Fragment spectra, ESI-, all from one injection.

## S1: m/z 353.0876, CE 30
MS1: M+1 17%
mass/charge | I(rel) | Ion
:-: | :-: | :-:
135.0464 | 0.13 | 
191.0559 | 1.00 | C7H11O6- quinate
[M-H]- of C16H18O9, probably Chlorogenic Acid, O=C(C=Cc1ccc(O)c(O)c1)OC1CC(O)(C(=O)O)CC(O)C1O. It comes off at 4.7 min.
Possible structures for C16H18O9 [M-H]- (probability): 78% Chlorogenic Acid, O=C(C=Cc1ccc(O)c(O)c1)OC1CC(O)(C(=O)O)CC(O)C1O; 7% Cryptochlorogenic acid, O=C(C=Cc1ccc(O)c(O)c1)OC1C(O)CC(O)(C(=O)O)CC1O; 4% 1-Caffeoylquinic acid, O=C(C=Cc1ccc(O)c(O)c1)OC1(C(=O)O)CC(O)C(O)C(O)C1; 11% something else

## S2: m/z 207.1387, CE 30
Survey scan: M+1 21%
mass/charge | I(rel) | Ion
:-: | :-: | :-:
152.0839 | 0.65 | C9H12O2-•
177.0900 | 0.55 | 
207.1389 | 1.00 | C13H19O2- precursor
Composition C13H19O2-; not identified further. It comes off at 4.7 min.

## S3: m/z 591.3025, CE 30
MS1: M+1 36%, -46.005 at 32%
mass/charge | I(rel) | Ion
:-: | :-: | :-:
145.9777 | 0.08 | 
161.0241 | 0.39 | C9H5O3-
197.1194 | 0.43 | 
253.0925 | 0.42 | C9H17O8-
291.1952 | 0.59 | C18H27O3-
309.2071 | 1.00 | C18H29O4-
Ion formula probably C28H47O13-. It comes off at 4.8 min.

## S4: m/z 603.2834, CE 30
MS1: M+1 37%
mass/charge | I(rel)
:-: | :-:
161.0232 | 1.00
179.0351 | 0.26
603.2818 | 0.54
Ion formula probably C32H43O11-. Another ion of the same compound would help confirm this. It comes off at 4.8 min.

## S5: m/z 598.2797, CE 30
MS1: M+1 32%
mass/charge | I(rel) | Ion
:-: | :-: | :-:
128.0344 | 0.99 | C5H6NO3-
143.0453 | 0.88 | C5H7N2O3-
254.0780 | 1.00 | C10H12N3O5-
Ion formula probably C28H44N3O9S-. Class: Carboxylic acids and derivatives. A better scan would help confirm this. It comes off at 4.8 min.

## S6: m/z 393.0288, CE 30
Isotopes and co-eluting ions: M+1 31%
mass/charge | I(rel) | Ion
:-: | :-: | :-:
283.0262 | 0.62 | 
298.0492 | 1.00 | C16H10O6-•
313.0725 | 0.32 | C17H13O6-
Ion C17H13O9S-, likely [M-H]- of C17H14O9S; structure open. It comes off at 4.8 min.

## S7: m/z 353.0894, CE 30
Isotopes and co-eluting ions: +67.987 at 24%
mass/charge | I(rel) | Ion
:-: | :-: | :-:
100.5276 | 0.09 | 
191.0564 | 1.00 | C7H11O6- quinate
[M-H]- of C16H18O9, probably Chlorogenic Acid, O=C(C=Cc1ccc(O)c(O)c1)OC1CC(O)(C(=O)O)CC(O)C1O. A better scan would help confirm this. It comes off at 4.8 min.
Possible structures for C16H18O9 [M-H]- (probability): 73% Chlorogenic Acid, O=C(C=Cc1ccc(O)c(O)c1)OC1CC(O)(C(=O)O)CC(O)C1O; 6% Cryptochlorogenic acid, O=C(C=Cc1ccc(O)c(O)c1)OC1C(O)CC(O)(C(=O)O)CC1O; 3% 1-Caffeoylquinic acid, O=C(C=Cc1ccc(O)c(O)c1)OC1(C(=O)O)CC(O)C(O)C(O)C1; 18% something else

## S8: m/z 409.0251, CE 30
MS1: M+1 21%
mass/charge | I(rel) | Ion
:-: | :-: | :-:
299.0190 | 0.27 | 
314.0434 | 1.00 | C16H10O7-•
329.0656 | 0.20 | C17H13O7-
Ion C17H13O10S-, likely [M-H]- of C17H14O10S; structure open. Class: Flavonoids. It comes off at 4.9 min.

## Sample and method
Organism or sample type: Ipomoea batatas
Instrument: Shimadzu LCMS-9030
Strain: Atacama
Method: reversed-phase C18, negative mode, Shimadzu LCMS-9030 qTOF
Material: leaves
Extract: 80% methanol
Sample: sample source: leaves Biological Replication; number: 3
Title: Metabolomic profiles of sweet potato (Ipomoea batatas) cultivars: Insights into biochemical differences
